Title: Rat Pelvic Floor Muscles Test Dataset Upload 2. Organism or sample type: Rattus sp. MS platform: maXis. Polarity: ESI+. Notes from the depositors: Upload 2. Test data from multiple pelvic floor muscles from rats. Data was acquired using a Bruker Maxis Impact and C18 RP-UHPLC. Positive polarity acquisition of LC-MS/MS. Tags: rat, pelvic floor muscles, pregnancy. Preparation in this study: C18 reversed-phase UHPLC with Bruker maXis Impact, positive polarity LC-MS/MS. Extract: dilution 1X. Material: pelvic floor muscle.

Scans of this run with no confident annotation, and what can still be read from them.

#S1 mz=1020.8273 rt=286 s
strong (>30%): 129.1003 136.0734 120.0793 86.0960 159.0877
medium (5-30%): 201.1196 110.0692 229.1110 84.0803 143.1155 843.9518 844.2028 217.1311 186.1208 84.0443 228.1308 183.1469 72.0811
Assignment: Low-mass fragments fit 86.0960 C5H12N+, 84.0803 C5H10N+, 84.0443 C4H6NO+, 72.0811 C4H10N+. Often a marker: 86.0960 (leucine or isoleucine immonium), 84.0803 (lysine or pipecolate immonium); isomers are possible. No formula scored well. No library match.

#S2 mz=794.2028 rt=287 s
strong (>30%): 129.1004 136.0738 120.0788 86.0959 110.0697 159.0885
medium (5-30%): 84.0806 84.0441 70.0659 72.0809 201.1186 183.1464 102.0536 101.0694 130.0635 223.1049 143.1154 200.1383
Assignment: Low-mass fragments fit 86.0959 C5H12N+, 84.0806 C5H10N+, 84.0441 C4H6NO+, 72.0809 C4H10N+. Often a marker: 86.0959 (leucine or isoleucine immonium), 84.0806 (lysine or pipecolate immonium), 84.0441 (glutamate or glutamine fragment); isomers are possible. No formula scored well. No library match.

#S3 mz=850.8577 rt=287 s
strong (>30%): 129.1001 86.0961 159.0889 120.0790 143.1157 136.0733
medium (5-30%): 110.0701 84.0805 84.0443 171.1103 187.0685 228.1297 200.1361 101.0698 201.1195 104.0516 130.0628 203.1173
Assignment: Low-mass fragments fit 86.0961 C5H12N+, 84.0805 C5H10N+, 84.0443 C4H6NO+. Often a marker: 86.0961 (leucine or isoleucine immonium), 84.0805 (lysine or pipecolate immonium), 84.0443 (glutamate or glutamine fragment); isomers are possible. No formula scored well. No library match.

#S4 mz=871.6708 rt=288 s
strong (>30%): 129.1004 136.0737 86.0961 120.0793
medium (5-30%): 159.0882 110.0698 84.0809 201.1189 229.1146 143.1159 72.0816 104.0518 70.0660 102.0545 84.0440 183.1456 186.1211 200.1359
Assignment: Low-mass fragments fit 102.0545 C4H8NO2+, 86.0961 C5H12N+, 84.0809 C5H10N+, 84.0440 C4H6NO+. Often a marker: 86.0961 (leucine or isoleucine immonium), 84.0809 (lysine or pipecolate immonium); isomers are possible. No formula scored well. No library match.

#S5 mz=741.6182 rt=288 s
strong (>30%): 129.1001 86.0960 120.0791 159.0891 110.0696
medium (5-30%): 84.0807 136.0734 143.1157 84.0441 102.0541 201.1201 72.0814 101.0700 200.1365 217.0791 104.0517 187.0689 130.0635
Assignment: Low-mass fragments fit 86.0960 C5H12N+, 84.0807 C5H10N+, 84.0441 C4H6NO+. Often a marker: 86.0960 (leucine or isoleucine immonium), 84.0807 (lysine or pipecolate immonium), 84.0441 (glutamate or glutamine fragment); isomers are possible. No formula scored well. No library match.

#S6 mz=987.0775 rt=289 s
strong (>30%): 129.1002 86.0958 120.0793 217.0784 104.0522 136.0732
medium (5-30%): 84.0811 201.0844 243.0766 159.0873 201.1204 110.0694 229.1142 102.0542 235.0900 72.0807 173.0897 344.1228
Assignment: Low-mass fragments fit 102.0542 C4H8NO2+, 86.0958 C5H12N+, 84.0811 C5H10N+, 72.0807 C4H10N+. Often a marker: 86.0958 (leucine or isoleucine immonium), 84.0811 (lysine or pipecolate immonium); isomers are possible. No formula scored well. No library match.

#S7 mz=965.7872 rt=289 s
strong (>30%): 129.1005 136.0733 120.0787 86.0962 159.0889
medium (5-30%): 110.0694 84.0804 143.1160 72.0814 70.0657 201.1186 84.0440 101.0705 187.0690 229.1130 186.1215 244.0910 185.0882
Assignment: Low-mass fragments fit 101.0705 C4H9N2O+, 86.0962 C5H12N+, 84.0804 C5H10N+, 84.0440 C4H6NO+, 70.0657 C4H8N+. Often a marker: 86.0962 (leucine or isoleucine immonium), 84.0804 (lysine or pipecolate immonium), 84.0440 (glutamate or glutamine fragment); isomers are possible. No formula scored well. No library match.

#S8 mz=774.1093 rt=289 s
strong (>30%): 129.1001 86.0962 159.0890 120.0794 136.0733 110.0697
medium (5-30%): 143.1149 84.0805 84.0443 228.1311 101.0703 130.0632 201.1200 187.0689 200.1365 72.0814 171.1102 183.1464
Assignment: Low-mass fragments fit 101.0703 C4H9N2O+, 86.0962 C5H12N+, 84.0805 C5H10N+, 84.0443 C4H6NO+. Often a marker: 86.0962 (leucine or isoleucine immonium), 84.0805 (lysine or pipecolate immonium), 84.0443 (glutamate or glutamine fragment); isomers are possible. No formula scored well. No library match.

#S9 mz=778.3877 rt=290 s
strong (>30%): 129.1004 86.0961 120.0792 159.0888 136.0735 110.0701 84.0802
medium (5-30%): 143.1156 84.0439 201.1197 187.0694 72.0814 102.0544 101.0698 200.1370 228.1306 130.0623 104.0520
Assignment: Low-mass fragments fit 102.0544 C4H8NO2+, 86.0961 C5H12N+, 84.0802 C5H10N+, 84.0439 C4H6NO+. Often a marker: 86.0961 (leucine or isoleucine immonium), 84.0802 (lysine or pipecolate immonium), 84.0439 (glutamate or glutamine fragment); isomers are possible. No formula scored well. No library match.

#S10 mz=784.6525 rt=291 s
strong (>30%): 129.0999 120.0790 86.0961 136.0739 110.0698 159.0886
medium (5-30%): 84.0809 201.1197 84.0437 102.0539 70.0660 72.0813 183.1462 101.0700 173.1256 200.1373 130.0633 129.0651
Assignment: Low-mass fragments fit 129.0651 C5H9N2O2+, 86.0961 C5H12N+, 84.0809 C5H10N+, 84.0437 C4H6NO+, 72.0813 C4H10N+. Often a marker: 86.0961 (leucine or isoleucine immonium), 84.0809 (lysine or pipecolate immonium), 84.0437 (glutamate or glutamine fragment); isomers are possible. No formula scored well. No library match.

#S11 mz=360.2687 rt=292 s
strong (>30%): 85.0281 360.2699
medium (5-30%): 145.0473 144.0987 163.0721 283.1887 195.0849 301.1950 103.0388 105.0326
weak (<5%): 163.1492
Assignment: Low-mass fragments fit 103.0388 C4H7O3+, 85.0281 C4H5O2+. No formula scored well. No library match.

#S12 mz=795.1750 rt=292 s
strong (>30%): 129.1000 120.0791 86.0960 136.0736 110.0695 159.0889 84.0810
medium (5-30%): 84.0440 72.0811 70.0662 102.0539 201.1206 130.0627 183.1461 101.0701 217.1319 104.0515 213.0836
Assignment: Low-mass fragments fit 86.0960 C5H12N+, 84.0810 C5H10N+, 84.0440 C4H6NO+, 72.0811 C4H10N+. Often a marker: 86.0960 (leucine or isoleucine immonium), 84.0810 (lysine or pipecolate immonium), 84.0440 (glutamate or glutamine fragment); isomers are possible. No formula scored well. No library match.

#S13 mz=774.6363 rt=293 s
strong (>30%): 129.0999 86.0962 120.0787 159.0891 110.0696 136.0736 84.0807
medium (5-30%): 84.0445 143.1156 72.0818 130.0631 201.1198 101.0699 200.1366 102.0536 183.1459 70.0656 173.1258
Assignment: Low-mass fragments fit 86.0962 C5H12N+, 84.0807 C5H10N+, 84.0445 C4H6NO+, 70.0656 C4H8N+. Often a marker: 86.0962 (leucine or isoleucine immonium), 84.0807 (lysine or pipecolate immonium), 84.0445 (glutamate or glutamine fragment); isomers are possible. No formula scored well. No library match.

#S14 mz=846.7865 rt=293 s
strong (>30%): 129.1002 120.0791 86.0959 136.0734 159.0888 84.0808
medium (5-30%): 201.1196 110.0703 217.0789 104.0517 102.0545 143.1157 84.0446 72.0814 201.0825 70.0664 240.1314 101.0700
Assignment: Low-mass fragments fit 102.0545 C4H8NO2+, 86.0959 C5H12N+, 84.0808 C5H10N+, 84.0446 C4H6NO+. Often a marker: 86.0959 (leucine or isoleucine immonium), 84.0808 (lysine or pipecolate immonium), 84.0446 (glutamate or glutamine fragment); isomers are possible. No formula scored well. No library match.

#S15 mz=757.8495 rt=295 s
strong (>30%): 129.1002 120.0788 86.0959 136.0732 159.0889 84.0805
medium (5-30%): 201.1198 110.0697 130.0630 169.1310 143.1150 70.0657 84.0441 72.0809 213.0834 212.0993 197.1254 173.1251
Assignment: Low-mass fragments fit 86.0959 C5H12N+, 84.0805 C5H10N+, 84.0441 C4H6NO+, 72.0809 C4H10N+, 70.0657 C4H8N+. Often a marker: 86.0959 (leucine or isoleucine immonium), 84.0805 (lysine or pipecolate immonium), 84.0441 (glutamate or glutamine fragment); isomers are possible. No formula scored well. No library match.

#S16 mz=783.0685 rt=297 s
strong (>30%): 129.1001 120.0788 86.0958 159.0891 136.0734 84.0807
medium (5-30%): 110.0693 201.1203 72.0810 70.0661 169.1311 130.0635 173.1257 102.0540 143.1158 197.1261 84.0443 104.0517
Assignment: Low-mass fragments fit 86.0958 C5H12N+, 84.0807 C5H10N+, 84.0443 C4H6NO+, 72.0810 C4H10N+. Often a marker: 86.0958 (leucine or isoleucine immonium), 84.0807 (lysine or pipecolate immonium); isomers are possible. No formula scored well. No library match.

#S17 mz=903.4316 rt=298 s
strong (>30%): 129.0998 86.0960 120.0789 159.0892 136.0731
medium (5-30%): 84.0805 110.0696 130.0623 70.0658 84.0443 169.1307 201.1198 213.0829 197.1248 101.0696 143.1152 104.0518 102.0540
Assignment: Low-mass fragments fit 86.0960 C5H12N+, 84.0805 C5H10N+, 84.0443 C4H6NO+. Often a marker: 86.0960 (leucine or isoleucine immonium), 84.0805 (lysine or pipecolate immonium), 84.0443 (glutamate or glutamine fragment); isomers are possible. No formula scored well. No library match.

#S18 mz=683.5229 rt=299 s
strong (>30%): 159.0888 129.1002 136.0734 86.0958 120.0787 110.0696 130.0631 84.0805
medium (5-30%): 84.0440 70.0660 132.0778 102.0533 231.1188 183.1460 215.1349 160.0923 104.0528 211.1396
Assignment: Low-mass fragments fit 86.0958 C5H12N+, 84.0805 C5H10N+, 84.0440 C4H6NO+. Often a marker: 86.0958 (leucine or isoleucine immonium), 84.0805 (lysine or pipecolate immonium), 84.0440 (glutamate or glutamine fragment); isomers are possible. No formula scored well. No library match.

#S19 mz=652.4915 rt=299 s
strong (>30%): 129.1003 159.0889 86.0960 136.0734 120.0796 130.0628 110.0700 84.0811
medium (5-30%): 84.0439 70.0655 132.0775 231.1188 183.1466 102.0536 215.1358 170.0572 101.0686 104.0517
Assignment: Low-mass fragments fit 86.0960 C5H12N+, 84.0811 C5H10N+, 84.0439 C4H6NO+, 70.0655 C4H8N+. Often a marker: 86.0960 (leucine or isoleucine immonium), 84.0811 (lysine or pipecolate immonium), 84.0439 (glutamate or glutamine fragment); isomers are possible. No formula scored well. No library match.

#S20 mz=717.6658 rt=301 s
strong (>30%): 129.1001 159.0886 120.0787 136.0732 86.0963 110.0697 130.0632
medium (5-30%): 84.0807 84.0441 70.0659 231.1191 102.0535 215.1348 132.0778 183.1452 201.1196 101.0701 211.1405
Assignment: Low-mass fragments fit 86.0963 C5H12N+, 84.0807 C5H10N+, 84.0441 C4H6NO+. Often a marker: 86.0963 (leucine or isoleucine immonium), 84.0807 (lysine or pipecolate immonium), 84.0441 (glutamate or glutamine fragment); isomers are possible. No formula scored well. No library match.

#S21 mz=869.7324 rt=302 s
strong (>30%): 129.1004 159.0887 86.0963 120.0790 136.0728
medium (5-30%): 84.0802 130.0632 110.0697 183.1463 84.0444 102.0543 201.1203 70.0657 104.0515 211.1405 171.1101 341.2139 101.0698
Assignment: Low-mass fragments fit 102.0543 C4H8NO2+, 86.0963 C5H12N+, 84.0802 C5H10N+, 84.0444 C4H6NO+. Often a marker: 86.0963 (leucine or isoleucine immonium), 84.0802 (lysine or pipecolate immonium), 84.0444 (glutamate or glutamine fragment); isomers are possible. No formula scored well. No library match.

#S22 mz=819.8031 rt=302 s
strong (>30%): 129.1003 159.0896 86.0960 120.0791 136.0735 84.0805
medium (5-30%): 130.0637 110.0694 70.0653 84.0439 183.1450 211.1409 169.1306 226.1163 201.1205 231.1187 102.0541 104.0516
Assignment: Low-mass fragments fit 86.0960 C5H12N+, 84.0805 C5H10N+, 84.0439 C4H6NO+, 70.0653 C4H8N+. Often a marker: 86.0960 (leucine or isoleucine immonium), 84.0805 (lysine or pipecolate immonium), 84.0439 (glutamate or glutamine fragment); isomers are possible. No formula scored well. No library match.

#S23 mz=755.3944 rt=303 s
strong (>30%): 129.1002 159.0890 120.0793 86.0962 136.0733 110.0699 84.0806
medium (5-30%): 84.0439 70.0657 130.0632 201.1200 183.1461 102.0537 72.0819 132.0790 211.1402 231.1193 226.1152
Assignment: Low-mass fragments fit 86.0962 C5H12N+, 84.0806 C5H10N+, 84.0439 C4H6NO+. Often a marker: 86.0962 (leucine or isoleucine immonium), 84.0806 (lysine or pipecolate immonium), 84.0439 (glutamate or glutamine fragment); isomers are possible. No formula scored well. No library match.

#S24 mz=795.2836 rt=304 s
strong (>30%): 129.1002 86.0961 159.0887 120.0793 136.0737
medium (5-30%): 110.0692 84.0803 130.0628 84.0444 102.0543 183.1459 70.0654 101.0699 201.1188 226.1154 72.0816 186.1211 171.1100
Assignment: Low-mass fragments fit 102.0543 C4H8NO2+, 86.0961 C5H12N+, 84.0803 C5H10N+, 84.0444 C4H6NO+, 70.0654 C4H8N+. Often a marker: 86.0961 (leucine or isoleucine immonium), 84.0803 (lysine or pipecolate immonium), 84.0444 (glutamate or glutamine fragment); isomers are possible. No formula scored well. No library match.

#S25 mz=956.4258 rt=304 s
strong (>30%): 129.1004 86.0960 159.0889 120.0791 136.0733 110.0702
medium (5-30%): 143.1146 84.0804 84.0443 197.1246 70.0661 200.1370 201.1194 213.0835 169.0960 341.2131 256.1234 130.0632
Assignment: Low-mass fragments fit 86.0960 C5H12N+, 84.0804 C5H10N+, 84.0443 C4H6NO+. Often a marker: 86.0960 (leucine or isoleucine immonium), 84.0804 (lysine or pipecolate immonium), 84.0443 (glutamate or glutamine fragment); isomers are possible. No formula scored well. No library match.
